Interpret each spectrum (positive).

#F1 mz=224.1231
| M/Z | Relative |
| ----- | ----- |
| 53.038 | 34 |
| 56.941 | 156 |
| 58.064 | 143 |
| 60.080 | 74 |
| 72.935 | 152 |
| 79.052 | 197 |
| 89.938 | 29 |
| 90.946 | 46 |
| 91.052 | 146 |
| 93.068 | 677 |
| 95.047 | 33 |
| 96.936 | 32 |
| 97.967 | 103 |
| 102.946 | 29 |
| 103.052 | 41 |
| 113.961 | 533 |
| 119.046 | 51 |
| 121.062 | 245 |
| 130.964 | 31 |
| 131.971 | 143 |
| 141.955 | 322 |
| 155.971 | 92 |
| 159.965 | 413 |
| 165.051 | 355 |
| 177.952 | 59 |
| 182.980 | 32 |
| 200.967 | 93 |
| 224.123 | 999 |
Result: Losses from the precursor: C3H9N to 165.051. Fragments with one fitting formula: 60.080 C3H10N+, 58.064 C3H8N+. No formula scored well. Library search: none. tR 7.4 min.

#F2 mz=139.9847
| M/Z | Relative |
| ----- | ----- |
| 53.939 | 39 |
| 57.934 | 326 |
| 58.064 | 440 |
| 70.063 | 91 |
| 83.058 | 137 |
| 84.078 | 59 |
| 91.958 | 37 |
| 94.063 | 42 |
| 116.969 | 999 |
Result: Likely inorganic or metal-containing ion. (p = 0.80). tR 7.3 min.

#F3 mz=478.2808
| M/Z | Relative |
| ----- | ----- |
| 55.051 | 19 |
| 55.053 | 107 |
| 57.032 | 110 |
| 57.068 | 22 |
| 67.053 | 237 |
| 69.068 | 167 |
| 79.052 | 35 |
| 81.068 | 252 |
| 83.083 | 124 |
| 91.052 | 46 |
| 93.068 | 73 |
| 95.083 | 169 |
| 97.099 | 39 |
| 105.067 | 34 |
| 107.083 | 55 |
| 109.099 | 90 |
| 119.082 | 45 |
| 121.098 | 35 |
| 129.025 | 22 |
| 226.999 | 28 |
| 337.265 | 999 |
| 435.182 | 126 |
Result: Fragments with one fitting formula: 69.068 C5H9+, 57.032 C3H5O+, 55.053 C4H7+. No formula scored well. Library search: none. tR 7.3 min.

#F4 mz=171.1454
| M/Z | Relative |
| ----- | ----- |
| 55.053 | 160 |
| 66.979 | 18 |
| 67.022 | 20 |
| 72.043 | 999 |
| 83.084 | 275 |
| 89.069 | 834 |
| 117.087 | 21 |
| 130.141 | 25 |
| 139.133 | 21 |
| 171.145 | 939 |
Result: No formula scored well. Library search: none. tR 7.4 min.

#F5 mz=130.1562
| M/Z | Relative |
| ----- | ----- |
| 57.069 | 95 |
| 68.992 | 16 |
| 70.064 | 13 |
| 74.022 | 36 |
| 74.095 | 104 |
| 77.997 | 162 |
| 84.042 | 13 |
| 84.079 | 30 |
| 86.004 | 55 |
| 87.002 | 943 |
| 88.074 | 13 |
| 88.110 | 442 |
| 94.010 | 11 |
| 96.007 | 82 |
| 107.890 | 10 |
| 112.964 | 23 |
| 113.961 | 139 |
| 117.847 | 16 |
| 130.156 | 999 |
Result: Losses from the precursor: C3H6 to 88.110, C4H8 to 74.095. Fragments with one fitting formula: 57.069 C4H9+. No formula scored well. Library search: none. tR 7.3 min.

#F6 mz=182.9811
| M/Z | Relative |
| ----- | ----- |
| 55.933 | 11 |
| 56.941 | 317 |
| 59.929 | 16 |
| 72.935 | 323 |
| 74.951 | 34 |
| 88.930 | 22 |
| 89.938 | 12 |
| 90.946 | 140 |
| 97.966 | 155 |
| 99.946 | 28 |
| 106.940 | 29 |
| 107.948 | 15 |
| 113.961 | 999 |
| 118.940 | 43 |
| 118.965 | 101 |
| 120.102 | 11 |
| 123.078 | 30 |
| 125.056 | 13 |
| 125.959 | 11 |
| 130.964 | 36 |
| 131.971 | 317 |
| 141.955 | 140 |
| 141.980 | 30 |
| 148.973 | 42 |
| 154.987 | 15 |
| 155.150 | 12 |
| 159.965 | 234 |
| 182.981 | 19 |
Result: Likely inorganic or metal-containing ion. (p = 0.80). tR 7.3 min.

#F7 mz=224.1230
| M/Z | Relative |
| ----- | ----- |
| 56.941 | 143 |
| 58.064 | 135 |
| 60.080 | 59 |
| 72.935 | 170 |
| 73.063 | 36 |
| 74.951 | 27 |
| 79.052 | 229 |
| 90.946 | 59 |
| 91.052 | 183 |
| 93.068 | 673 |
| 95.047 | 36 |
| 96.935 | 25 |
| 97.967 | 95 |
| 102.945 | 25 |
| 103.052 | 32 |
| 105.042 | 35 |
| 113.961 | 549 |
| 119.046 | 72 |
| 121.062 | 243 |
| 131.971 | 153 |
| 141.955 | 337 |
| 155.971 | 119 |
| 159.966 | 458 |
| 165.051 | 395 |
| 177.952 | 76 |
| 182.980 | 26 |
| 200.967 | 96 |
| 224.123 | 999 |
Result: Losses from the precursor: C3H9N to 165.051. Fragments with one fitting formula: 60.080 C3H10N+, 58.064 C3H8N+. No formula scored well. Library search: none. tR 7.3 min.

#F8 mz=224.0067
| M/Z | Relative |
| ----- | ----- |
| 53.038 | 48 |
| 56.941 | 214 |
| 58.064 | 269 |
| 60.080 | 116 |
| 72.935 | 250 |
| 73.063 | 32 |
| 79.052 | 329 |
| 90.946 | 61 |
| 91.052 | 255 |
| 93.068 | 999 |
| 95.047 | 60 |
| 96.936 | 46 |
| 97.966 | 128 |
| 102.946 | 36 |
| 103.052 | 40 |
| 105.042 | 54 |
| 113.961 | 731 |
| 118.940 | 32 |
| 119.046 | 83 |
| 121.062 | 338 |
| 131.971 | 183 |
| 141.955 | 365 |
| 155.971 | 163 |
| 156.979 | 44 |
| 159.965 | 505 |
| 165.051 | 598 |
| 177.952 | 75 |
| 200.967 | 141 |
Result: Likely inorganic or metal-containing ion. (p = 0.80). tR 7.3 min.

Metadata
Organism: Mus musculus
Instrument: Q Exactive
Study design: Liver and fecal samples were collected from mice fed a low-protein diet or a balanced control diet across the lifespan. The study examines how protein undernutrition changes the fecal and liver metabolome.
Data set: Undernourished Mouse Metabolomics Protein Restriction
